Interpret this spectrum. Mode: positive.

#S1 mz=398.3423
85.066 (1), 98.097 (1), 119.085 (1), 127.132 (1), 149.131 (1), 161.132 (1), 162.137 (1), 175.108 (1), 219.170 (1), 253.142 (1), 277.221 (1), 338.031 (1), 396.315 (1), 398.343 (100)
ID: [M+H]+ of C27H43NO; a weak lead is Solanidine, CC1CCC2C(C)C3C(CC4C5CC=C6CC(O)CCC6(C)C5CCC43C)N2C1 or something close to it. It comes off at 230 s.

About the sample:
Organism: Homo sapiens
Acquired on: maXis
Sample: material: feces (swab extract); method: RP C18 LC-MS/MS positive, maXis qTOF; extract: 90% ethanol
Study: AMG 500 antibiotics 09222016
MassIVE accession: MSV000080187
